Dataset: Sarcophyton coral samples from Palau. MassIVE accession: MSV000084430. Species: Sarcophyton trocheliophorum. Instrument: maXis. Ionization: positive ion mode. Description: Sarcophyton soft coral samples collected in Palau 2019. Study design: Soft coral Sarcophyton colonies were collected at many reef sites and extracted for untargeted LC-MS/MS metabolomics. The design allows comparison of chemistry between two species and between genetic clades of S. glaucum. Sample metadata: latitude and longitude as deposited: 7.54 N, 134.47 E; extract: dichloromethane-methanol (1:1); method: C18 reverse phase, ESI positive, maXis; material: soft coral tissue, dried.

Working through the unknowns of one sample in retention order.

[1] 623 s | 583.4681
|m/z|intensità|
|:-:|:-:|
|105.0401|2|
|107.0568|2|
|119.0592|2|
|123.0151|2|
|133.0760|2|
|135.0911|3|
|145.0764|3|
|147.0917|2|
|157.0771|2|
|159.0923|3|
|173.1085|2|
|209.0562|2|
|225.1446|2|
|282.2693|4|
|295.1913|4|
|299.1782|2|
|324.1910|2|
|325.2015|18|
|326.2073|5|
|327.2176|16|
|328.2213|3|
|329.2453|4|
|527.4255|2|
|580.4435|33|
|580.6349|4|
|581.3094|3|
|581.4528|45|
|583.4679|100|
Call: By mass alone: 147.0917 C9H11N2+, 145.0764 C9H9N2+, 135.0911 C8H11N2+.

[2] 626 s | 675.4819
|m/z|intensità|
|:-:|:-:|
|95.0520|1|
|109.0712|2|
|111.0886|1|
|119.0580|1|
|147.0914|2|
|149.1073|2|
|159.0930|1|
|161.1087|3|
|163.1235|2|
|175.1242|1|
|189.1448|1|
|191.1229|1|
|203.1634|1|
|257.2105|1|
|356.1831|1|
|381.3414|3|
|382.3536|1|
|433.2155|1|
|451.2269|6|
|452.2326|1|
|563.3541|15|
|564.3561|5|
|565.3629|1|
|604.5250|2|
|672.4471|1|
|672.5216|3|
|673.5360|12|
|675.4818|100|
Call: By mass alone: 163.1235 C10H15N2+, 149.1073 C9H13N2+, 147.0914 C9H11N2+.

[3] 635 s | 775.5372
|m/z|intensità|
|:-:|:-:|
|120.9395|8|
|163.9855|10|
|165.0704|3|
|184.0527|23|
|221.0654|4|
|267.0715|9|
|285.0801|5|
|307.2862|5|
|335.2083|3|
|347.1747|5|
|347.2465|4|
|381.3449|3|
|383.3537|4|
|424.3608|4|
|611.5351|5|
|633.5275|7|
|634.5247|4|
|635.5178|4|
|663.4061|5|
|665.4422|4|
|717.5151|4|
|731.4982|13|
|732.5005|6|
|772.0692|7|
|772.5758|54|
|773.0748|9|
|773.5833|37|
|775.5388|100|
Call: By mass alone: 165.0704 C13H9+.

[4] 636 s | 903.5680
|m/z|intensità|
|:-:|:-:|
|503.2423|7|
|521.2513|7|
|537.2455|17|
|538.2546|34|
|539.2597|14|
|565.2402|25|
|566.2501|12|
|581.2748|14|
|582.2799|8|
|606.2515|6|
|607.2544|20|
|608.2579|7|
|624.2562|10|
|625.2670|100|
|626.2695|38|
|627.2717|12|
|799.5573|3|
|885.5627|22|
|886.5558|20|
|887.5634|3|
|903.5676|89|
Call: [M+H]+ of C55H74N4O7; a weak lead is C=Cc1c(C)c2cc3nc(c4c5nc(cc6[nH]c(cc1[nH]2)c(C)c6CC)C(C)=C5C(=O)OC4(O)C(=O)OC)C(CCC(=O)OCC=C(C)CCCC(C)CCCC(C)CCCC(C)C)C3C or something close to it. This scan alone may not settle the call.
Peaks:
- 537.2455 C29H35N3O7+•
- 538.2546 C29H36N3O7+
- 581.2748 C34H37N4O5+
- 607.2544 C35H35N4O6+
- 624.2562 C35H36N4O7+•
- 625.2670 C35H37N4O7+
- 903.5676 C55H75N4O7+ (precursor)
Ranked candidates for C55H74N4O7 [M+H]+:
- C=Cc1c(C)c2cc3nc(c4c5nc(cc6[nH]c(cc1[nH]2)c(C)c6CC)C(C)=C5C(=O)OC4(O)C(=O)OC)C(CCC(=O)OCC=C(C)CCCC(C)CCCC(C)CCCC(C)C)C3C, p=0.57
- none of these, p=0.43

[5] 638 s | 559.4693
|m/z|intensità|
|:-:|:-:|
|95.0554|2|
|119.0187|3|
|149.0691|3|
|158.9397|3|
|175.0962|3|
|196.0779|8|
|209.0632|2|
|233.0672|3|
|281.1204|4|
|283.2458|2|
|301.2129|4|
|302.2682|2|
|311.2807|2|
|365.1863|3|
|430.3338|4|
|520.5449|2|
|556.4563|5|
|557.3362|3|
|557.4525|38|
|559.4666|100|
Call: Candidate ion formulas, none certain: C31H63N2O6+, score 0.10.

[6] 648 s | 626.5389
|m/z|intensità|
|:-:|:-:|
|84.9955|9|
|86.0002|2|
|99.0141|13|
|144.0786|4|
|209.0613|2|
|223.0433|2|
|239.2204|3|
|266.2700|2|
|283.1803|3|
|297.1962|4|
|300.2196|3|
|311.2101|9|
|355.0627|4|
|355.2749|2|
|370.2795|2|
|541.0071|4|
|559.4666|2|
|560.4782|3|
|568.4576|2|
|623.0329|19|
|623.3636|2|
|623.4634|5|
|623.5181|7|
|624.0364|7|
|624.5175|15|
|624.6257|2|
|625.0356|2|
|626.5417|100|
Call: Unknown.

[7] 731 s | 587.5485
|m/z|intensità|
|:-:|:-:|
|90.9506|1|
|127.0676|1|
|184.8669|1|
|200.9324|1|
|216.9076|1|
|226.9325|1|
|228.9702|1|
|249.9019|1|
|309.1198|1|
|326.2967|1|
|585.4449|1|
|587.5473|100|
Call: Reads as inorganic or metal-containing ion.

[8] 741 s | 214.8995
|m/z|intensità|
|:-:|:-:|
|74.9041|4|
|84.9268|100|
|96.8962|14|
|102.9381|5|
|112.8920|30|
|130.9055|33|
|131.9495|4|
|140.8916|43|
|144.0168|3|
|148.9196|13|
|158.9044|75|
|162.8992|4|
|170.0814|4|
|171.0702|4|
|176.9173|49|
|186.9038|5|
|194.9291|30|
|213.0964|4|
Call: Reads as inorganic or metal-containing ion.

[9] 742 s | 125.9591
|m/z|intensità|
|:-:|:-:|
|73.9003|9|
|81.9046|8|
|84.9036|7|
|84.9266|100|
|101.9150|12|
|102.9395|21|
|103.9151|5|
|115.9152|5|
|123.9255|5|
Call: Reads as inorganic or metal-containing ion.
